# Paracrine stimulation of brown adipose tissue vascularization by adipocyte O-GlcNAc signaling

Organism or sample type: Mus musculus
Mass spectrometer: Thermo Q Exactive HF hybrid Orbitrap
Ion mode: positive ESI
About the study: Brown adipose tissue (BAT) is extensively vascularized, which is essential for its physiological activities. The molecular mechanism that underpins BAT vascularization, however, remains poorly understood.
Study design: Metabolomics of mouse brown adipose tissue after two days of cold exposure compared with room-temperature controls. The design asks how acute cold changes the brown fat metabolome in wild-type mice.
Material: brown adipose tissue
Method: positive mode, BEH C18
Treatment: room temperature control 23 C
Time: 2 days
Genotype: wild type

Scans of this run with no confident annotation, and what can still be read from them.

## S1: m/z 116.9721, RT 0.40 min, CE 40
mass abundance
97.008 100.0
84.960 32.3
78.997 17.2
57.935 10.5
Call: Reads as inorganic or metal-containing ion. A better scan would help confirm this.

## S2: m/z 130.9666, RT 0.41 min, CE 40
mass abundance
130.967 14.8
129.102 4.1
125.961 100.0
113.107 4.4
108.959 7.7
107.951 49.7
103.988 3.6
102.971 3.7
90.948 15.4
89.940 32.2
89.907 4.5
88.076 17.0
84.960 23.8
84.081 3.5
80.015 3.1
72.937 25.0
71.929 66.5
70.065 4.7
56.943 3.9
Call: Reads as inorganic or metal-containing ion.

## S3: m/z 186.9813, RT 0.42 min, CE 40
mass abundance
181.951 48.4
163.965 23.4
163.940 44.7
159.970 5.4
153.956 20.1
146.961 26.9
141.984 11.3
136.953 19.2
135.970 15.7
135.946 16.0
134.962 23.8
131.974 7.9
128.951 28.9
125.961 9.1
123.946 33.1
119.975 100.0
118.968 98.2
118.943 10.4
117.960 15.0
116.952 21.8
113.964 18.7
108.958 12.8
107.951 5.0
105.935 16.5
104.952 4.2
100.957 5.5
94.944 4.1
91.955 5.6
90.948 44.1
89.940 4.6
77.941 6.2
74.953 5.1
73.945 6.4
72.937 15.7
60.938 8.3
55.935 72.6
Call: Reads as inorganic or metal-containing ion. The spectrum may be mixed.

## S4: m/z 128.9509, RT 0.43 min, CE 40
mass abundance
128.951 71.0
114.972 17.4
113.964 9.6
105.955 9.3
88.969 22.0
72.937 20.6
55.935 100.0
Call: Reads as inorganic or metal-containing ion.

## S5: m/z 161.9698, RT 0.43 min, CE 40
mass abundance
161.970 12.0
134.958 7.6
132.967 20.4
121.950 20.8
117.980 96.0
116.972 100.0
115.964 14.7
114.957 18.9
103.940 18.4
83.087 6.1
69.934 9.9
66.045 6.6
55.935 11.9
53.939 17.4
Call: Reads as inorganic or metal-containing ion.

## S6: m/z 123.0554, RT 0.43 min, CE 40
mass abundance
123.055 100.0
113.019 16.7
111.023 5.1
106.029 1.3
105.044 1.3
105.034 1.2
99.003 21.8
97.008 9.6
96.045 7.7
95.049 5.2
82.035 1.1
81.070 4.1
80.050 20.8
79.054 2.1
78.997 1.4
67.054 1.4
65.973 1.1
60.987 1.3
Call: Composition C6H7N2O+; not identified further.

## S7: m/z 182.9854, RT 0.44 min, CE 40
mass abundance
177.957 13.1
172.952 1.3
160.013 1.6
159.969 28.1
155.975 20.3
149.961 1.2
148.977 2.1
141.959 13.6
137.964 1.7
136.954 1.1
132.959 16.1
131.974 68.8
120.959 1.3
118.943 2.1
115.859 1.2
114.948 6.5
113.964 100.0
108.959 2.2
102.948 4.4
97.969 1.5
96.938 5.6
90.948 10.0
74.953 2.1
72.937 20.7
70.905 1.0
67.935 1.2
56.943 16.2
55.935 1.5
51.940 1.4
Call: Reads as inorganic or metal-containing ion.

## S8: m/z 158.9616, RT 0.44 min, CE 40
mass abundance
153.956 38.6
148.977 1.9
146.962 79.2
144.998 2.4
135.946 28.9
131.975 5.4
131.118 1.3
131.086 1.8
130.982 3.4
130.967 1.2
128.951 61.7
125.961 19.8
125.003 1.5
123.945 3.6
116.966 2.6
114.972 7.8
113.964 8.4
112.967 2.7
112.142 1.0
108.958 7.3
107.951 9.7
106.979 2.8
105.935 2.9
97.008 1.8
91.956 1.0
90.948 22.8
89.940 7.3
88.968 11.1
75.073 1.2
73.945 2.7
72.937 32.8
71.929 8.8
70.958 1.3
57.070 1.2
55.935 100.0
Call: Reads as inorganic or metal-containing ion.

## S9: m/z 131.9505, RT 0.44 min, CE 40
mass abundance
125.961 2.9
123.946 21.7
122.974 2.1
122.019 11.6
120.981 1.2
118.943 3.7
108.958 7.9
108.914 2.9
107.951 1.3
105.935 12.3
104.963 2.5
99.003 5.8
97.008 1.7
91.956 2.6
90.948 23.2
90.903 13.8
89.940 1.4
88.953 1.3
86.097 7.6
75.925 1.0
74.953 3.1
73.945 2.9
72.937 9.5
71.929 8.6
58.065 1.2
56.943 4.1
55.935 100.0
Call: Reads as inorganic or metal-containing ion. The spectrum may be mixed.

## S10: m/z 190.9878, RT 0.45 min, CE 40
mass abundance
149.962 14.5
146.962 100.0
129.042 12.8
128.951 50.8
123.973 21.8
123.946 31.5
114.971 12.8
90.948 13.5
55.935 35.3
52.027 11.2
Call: Reads as inorganic or metal-containing ion.

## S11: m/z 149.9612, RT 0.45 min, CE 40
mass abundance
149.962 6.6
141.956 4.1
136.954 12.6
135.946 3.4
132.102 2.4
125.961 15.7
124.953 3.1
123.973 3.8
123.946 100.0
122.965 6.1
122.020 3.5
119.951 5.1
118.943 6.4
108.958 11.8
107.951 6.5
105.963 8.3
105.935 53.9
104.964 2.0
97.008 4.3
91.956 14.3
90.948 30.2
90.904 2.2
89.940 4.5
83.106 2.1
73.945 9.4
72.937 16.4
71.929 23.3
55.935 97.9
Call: Reads as inorganic or metal-containing ion.

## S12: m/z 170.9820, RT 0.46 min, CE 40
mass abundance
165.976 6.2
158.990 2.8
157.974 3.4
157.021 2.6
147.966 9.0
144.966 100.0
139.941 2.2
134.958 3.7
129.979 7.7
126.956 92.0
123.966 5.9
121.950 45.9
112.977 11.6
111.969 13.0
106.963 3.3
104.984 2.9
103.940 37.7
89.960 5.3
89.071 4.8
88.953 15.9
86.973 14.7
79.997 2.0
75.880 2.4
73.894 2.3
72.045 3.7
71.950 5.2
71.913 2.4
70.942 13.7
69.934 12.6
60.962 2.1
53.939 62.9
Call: Reads as inorganic or metal-containing ion.

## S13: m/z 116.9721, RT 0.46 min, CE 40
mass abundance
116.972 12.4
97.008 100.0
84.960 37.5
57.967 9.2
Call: Reads as inorganic or metal-containing ion. A better scan would help confirm this.

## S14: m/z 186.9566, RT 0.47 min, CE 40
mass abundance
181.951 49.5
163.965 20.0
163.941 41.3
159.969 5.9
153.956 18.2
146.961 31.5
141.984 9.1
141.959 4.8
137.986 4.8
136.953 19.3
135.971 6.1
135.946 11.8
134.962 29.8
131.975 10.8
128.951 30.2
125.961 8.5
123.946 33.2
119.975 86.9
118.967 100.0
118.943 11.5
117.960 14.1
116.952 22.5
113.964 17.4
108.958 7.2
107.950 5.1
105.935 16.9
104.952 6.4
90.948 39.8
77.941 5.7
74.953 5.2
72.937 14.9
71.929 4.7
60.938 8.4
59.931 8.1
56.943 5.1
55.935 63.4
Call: Reads as inorganic or metal-containing ion.

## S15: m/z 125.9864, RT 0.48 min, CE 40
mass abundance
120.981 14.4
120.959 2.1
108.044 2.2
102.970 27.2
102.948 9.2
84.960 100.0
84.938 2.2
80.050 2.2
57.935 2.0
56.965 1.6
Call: Likely calcium adduct ion: CaC3H4NO2+.

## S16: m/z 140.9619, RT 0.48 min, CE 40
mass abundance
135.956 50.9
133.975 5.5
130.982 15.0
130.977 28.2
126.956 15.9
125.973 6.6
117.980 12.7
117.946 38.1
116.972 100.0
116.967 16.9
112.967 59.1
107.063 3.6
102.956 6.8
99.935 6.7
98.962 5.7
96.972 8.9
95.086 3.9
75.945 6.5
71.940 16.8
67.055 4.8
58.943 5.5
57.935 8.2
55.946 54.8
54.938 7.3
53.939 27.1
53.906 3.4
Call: Reads as inorganic or metal-containing ion. The spectrum may be mixed.
